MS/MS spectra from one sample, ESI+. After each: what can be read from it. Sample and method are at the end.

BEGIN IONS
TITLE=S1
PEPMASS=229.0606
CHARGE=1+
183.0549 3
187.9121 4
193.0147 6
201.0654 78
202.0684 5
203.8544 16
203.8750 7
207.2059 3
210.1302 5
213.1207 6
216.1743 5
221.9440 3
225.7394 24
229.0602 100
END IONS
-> Best ion formula, uncertain: C12H9N2O3+. Retention time: 391 s.
Peak formulas, by exact mass: 201.0654 = C11H9N2O2+ (loss of CO); 229.0602 = C12H9N2O3+ (precursor)

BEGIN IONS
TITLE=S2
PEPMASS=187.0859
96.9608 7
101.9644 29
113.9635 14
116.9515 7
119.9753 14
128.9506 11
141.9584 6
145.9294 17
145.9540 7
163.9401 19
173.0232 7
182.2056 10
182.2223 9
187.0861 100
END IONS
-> Unassigned. Retention time: 391 s.

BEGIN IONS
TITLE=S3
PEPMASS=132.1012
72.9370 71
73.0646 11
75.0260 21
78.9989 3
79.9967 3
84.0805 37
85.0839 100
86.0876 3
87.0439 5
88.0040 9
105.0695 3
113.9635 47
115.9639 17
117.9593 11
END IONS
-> Best ion formula, uncertain: C6H14NO2+. The call may need more than this one scan. Much of the strong signal is not assigned to this ion. Retention time: 396 s.

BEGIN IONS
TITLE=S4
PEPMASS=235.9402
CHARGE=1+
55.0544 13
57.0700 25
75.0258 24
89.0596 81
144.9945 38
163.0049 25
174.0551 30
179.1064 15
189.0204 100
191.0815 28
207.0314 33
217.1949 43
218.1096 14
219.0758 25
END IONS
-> Unassigned. Retention time: 404 s.

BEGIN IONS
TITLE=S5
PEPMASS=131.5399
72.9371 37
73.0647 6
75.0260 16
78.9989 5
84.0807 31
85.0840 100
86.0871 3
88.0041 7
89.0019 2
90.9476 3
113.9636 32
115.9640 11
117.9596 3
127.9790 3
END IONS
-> No annotation. Retention time: 404 s.

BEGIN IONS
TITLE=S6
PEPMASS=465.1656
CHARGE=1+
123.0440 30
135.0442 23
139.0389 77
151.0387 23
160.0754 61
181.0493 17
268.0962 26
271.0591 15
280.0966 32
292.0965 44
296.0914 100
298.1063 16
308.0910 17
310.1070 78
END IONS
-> Best ion formula, uncertain: C25H25N2O7+. Retention time: 384 s.
Peak formulas, by exact mass: 123.0440 = C7H7O2+; 135.0442 = C8H7O2+; 139.0389 = C7H7O3+; 151.0387 = C8H7O3+; 160.0754 = C10H10NO+; 181.0493 = C9H9O4+; 268.0962 = C16H14NO3+ (loss of C9H11NO4); 271.0591 = C15H11O5+ (loss of C10H14N2O2); 280.0966 = C17H14NO3+ (loss of C8H11NO4); 292.0965 = C18H14NO3+ (loss of C7H11NO4); 296.0914 = C17H14NO4+ (loss of C8H11NO3); 298.1063 = C17H16NO4+ (loss of C8H9NO3); 308.0910 = C18H14NO4+ (loss of C7H11NO3); 310.1070 = C18H16NO4+ (loss of C7H9NO3)

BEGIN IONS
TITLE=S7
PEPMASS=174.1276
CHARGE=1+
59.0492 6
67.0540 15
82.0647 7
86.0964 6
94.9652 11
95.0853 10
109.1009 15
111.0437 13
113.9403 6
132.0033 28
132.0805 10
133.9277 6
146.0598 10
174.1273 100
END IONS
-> Best ion formula, uncertain: C12H16N+. Retention time: 392 s.

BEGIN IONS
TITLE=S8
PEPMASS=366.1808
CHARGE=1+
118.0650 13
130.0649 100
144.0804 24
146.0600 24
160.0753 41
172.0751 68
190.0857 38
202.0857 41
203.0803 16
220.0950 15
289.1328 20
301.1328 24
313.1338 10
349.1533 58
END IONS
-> Tentatively NCCc1c(C(c2c[nH]c3ccccc23)C(O)CO)[nH]c2ccc(O)cc12 or a related isomer (C21H23N3O3, [M+H]+). Class: Indoles and derivatives. Retention time: 402 s.
Chance of each structure for C21H23N3O3 [M+H]+: NCCc1c(C(c2c[nH]c3ccccc23)C(O)CO)[nH]c2ccc(O)cc12, p=15%; something else, p=85%
Peak formulas, by exact mass: 118.0650 = C8H8N+; 130.0649 = C9H8N+; 144.0804 = C10H10N+; 146.0600 = C9H8NO+; 160.0753 = C10H10NO+; 172.0751 = C11H10NO+ (loss of C10H14N2O2); 190.0857 = C11H12NO2+ (loss of C10H12N2O); 202.0857 = C12H12NO2+ (loss of C9H12N2O); 203.0803 = C11H11N2O2+ (loss of C10H13NO); 289.1328 = C19H17N2O+ (loss of C2H7NO2); 301.1328 = C20H17N2O+ (loss of CH7NO2); 313.1338 = C21H17N2O+ (loss of 2 H2O + NH3); 349.1533 = C21H21N2O3+ (loss of NH3)

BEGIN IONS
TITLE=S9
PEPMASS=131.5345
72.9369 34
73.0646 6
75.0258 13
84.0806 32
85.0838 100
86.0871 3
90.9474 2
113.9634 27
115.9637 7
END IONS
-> Unassigned. Retention time: 383 s.

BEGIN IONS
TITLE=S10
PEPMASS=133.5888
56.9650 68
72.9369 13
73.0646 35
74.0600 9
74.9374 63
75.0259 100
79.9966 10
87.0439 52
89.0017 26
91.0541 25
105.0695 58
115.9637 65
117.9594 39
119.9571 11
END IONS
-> Unknown. Retention time: 382 s.

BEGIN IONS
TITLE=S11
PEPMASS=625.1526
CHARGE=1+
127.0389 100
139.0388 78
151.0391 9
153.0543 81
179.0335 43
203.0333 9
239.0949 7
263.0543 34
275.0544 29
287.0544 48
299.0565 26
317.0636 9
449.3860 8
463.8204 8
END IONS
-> Fragments with one fitting formula: 153.0543 C8H9O3+, 139.0388 C7H7O3+, 127.0389 C6H7O3+. Retention time: 386 s.

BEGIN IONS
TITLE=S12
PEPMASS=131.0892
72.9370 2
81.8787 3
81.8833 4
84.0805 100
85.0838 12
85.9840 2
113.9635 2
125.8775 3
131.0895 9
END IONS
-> Ion C6H12NO2+, likely [M+H]+ of C6H11NO2; structure open. What was isolated is the M+1 isotope of that ion. Retention time: 383 s.

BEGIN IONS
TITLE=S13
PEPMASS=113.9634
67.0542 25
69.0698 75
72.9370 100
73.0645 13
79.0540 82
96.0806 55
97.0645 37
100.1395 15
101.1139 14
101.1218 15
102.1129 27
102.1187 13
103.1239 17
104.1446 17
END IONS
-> Unassigned. Retention time: 395 s.

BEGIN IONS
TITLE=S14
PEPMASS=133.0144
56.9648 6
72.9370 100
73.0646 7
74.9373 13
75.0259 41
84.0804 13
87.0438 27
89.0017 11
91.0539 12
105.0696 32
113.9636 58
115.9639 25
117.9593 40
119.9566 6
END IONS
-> Unassigned. Retention time: 404 s.

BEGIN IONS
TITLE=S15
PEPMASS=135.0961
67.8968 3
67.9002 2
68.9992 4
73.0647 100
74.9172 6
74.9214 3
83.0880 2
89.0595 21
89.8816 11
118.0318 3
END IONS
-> Unknown. Retention time: 395 s.

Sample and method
Organisms in the study include: Aspergillaceae sp., Meruliaceae sp.
MS platform: Q Exactive Plus
Preparation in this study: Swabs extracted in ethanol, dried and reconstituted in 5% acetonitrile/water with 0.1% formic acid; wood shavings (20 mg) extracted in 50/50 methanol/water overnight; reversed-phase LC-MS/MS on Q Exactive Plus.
Extract: 50/50 methanol/water
Material: unwetted wood shavings
Project: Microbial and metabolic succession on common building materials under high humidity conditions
